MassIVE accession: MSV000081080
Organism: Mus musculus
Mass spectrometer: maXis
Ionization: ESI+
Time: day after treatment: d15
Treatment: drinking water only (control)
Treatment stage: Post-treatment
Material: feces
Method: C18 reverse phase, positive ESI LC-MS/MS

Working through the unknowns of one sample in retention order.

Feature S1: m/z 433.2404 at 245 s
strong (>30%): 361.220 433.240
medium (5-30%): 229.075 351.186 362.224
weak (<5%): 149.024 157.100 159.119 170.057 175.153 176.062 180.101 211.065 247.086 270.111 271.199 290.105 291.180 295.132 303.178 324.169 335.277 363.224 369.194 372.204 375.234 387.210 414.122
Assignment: Tentative composition C19H38NaO9+.
Assigned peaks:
m/z 375.234 C17H36NaO7+ (C2H2O2 lost)
m/z 433.240 precursor
Chance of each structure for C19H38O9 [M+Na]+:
CCCCOCCOCCOCCOCCOCCOCCOCCC(=O)O: 0.22
something else: 0.78

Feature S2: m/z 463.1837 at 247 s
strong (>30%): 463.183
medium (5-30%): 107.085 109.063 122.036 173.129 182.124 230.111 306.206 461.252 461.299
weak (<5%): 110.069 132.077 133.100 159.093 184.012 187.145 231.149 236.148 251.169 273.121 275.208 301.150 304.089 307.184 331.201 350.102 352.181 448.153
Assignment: Ion formula C24H28N2NaO6+; adduct and structure open. Another ion of the same compound would help confirm this.
Assigned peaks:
m/z 107.085 C8H11+
m/z 109.063 C5H10NaO+
m/z 132.077 C7H11NNa+
m/z 133.100 C10H13+
m/z 159.093 C10H11N2+
m/z 231.149 C14H19N2O+
m/z 236.148 C10H22NO5+
m/z 273.121 C13H18N2NaO3+
m/z 463.183 precursor

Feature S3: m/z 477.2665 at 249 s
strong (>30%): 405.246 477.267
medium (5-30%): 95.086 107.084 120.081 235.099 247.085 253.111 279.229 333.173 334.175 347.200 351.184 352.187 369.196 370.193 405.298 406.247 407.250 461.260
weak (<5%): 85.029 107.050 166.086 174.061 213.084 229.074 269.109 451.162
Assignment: Fragments with one fitting formula: 120.081 C8H10N+, 95.086 C7H11+.

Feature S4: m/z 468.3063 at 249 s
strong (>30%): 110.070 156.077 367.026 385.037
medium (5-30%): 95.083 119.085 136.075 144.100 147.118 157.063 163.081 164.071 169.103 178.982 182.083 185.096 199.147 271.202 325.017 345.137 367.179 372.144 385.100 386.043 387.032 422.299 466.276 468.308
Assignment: Tentative composition C24H42N3O6+. This scan alone may not settle the call. Much of the strong signal is not assigned to this ion.

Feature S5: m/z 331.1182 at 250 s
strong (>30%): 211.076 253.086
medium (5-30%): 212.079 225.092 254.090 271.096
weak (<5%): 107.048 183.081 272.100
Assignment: Tentative composition C18H19O6+.
Assigned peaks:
m/z 211.076 C14H11O2+
m/z 225.092 C15H13O2+
m/z 253.086 C16H13O3+ (C2H6O3 lost)
m/z 271.096 C16H15O4+ (C2H4O2 lost)
Chance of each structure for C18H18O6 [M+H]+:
O=C(O)CCc1ccc(O)c(-c2cc(CCC(=O)O)ccc2O)c1: 0.30
O=C(O)CCc1ccc(Oc2cc(CCC(=O)O)ccc2O)cc1: 0.15
something else: 0.55

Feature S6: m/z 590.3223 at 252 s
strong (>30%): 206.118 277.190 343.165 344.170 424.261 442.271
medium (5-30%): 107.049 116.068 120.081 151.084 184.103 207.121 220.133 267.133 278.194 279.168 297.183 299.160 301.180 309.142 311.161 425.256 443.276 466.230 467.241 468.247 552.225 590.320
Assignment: Tentative composition C34H44N3O6+.
Assigned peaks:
m/z 107.049 C7H7O+
m/z 120.081 C8H10N+
m/z 206.118 C12H16NO2+
m/z 220.133 C13H18NO2+
m/z 267.133 C13H19N2O4+
m/z 277.190 C16H25N2O2+
m/z 299.160 C14H23N2O5+
m/z 301.180 C19H25O3+
m/z 311.161 C15H23N2O5+
m/z 343.165 C19H23N2O4+
m/z 466.230 C26H32N3O5+
m/z 467.241 C28H35O6+
m/z 468.247 C26H34N3O5+
m/z 590.320 precursor
Chance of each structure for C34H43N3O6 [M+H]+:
O=C(CCc1ccc(O)cc1)NCCCCN(CCCNC(=O)CCc1ccc(O)cc1)C(=O)CCc1ccc(O)cc1 (in silico): 0.14
something else: 0.86

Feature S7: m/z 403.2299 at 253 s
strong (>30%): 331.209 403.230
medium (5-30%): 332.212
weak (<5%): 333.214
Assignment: Ion C18H36NaO8+, likely [M+Na]+ of C18H36O8; structure open.
Chance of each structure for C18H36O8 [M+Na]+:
CC(O)COC(C)COC(C)COC(C)COC(C)COCCC(=O)O: 0.30
CCC(C)COCCOCCOCCOCCOCCOCCC(=O)O: 0.12
CC(O)COC(C)COC(C)COC(C)COC(C)COC(C)C(=O)O (in silico): 0.03
something else: 0.55

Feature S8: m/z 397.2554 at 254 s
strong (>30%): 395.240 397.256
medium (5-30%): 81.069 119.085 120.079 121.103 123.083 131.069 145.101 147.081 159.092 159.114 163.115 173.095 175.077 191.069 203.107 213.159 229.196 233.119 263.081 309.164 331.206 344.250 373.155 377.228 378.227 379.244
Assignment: Neutral losses: H2O to 379.244. Fragments with one fitting formula: 145.101 C11H13+.

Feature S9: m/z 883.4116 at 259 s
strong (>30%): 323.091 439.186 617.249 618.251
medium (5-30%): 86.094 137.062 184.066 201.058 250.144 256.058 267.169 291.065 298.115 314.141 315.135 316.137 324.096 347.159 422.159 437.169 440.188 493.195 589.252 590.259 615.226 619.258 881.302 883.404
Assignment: Tentatively Velpatasvir, COCC1CC(c2ncc(-c3ccc4c(c3)COc3cc5c(ccc6nc(C7CCC(C)N7C(=O)C(NC(=O)OC)C(C)C)[nH]c65)cc3-4)[nH]2)N(C(=O)C(NC(=O)OC)c2ccccc2)C1 (C49H54N8O8, [M+H]+). Another ion of the same compound would help confirm this.
Assigned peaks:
m/z 250.144 C14H20NO3+
m/z 298.115 C11H16N5O5+
m/z 883.404 precursor

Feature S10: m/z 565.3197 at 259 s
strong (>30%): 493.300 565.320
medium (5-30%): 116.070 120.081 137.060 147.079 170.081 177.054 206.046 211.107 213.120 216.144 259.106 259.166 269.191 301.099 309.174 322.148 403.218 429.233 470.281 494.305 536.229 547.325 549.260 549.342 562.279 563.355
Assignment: Fragments with one fitting formula: 120.081 C8H10N+, 116.070 C5H10NO2+.

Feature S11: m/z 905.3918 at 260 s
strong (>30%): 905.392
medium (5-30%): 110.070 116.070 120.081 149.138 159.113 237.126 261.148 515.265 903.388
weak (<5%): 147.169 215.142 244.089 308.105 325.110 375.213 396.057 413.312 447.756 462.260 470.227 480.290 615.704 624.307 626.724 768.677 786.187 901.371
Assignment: Tentatively Velpatasvir, COCC1CC(c2ncc(-c3ccc4c(c3)COc3cc5c(ccc6nc(C7CCC(C)N7C(=O)C(NC(=O)OC)C(C)C)[nH]c65)cc3-4)[nH]2)N(C(=O)C(NC(=O)OC)c2ccccc2)C1 (C49H54N8O8, [M+Na]+). This scan alone may not settle the call.
Assigned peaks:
m/z 116.070 C5H10NO2+
m/z 120.081 C8H10N+
m/z 159.113 C7H15N2O2+
m/z 215.142 C15H19O+
m/z 261.148 C16H21O3+
Chance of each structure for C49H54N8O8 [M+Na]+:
Velpatasvir, COCC1CC(c2ncc(-c3ccc4c(c3)COc3cc5c(ccc6nc(C7CCC(C)N7C(=O)C(NC(=O)OC)C(C)C)[nH]c65)cc3-4)[nH]2)N(C(=O)C(NC(=O)OC)c2ccccc2)C1: 0.53
COCC1CC(c2ncc(-c3ccc4c(c3)COc3cc5c(ccc6[nH]c(C7CC(C)CN7C(=O)C(NC(=O)OC)C(C)C)nc65)cc3-4)[nH]2)N(C(=O)C(NC(=O)OC)c2ccccc2)C1: 0.11
something else: 0.36

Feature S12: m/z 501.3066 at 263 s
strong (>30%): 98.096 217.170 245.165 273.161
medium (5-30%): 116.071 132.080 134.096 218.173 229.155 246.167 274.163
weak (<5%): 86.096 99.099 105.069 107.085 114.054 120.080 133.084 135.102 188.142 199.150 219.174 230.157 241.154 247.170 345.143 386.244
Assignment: Fragments with one fitting formula: 134.096 C9H12N+, 116.071 C5H10NO2+, 98.096 C6H12N+.

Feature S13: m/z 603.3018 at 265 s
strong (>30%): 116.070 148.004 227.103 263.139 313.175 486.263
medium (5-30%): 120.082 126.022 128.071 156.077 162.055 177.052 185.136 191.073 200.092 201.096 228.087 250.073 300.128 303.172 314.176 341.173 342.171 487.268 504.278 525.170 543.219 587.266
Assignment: Ion C30H43N4O9+, likely [M+H]+ of C30H42N4O9; structure open. This scan alone may not settle the call.
Assigned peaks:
m/z 116.070 C5H10NO2+
m/z 120.082 C8H10N+
m/z 128.071 C6H10NO2+
m/z 156.077 C6H10N3O2+
m/z 162.055 C9H8NO2+
m/z 200.092 C9H14NO4+
m/z 227.103 C10H15N2O4+
m/z 228.087 C10H14NO5+
m/z 263.139 C14H19N2O3+
m/z 300.128 C10H22NO9+
m/z 303.172 C17H23N2O3+
m/z 313.175 C15H25N2O5+
m/z 342.171 C20H24NO4+
m/z 587.266 C29H39N4O9+ (CH4 lost)

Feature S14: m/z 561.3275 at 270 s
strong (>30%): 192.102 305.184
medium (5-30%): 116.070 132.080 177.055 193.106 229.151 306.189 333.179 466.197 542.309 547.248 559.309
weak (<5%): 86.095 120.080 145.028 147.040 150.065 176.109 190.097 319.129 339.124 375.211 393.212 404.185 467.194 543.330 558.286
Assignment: Tentative composition C29H45N4O7+.
Assigned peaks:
m/z 116.070 C5H10NO2+
m/z 132.080 C9H10N+
m/z 145.028 C9H5O2+
m/z 177.055 C10H9O3+
m/z 192.102 C11H14NO2+
m/z 319.129 C16H19N2O5+
m/z 375.211 C17H31N2O7+
Chance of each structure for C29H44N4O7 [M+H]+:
CC(C)CC(NC(=O)C(NC(=O)OCc1ccccc1)C(C)OC(C)(C)C)C(=O)NC(C=O)CC1CCNC1=O: 0.14
CCC(C)C(NC(=O)C(C)(CC)NC(=O)C(N)CCCCOC(=O)c1ccccc1)C(=O)N1CCCC1C(=O)O: 0.04
something else: 0.82

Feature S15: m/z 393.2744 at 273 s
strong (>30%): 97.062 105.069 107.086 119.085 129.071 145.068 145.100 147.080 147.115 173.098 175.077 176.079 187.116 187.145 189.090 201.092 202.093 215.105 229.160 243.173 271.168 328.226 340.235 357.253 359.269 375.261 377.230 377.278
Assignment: Tentative composition C22H37N2O4+. This scan alone may not settle the call.
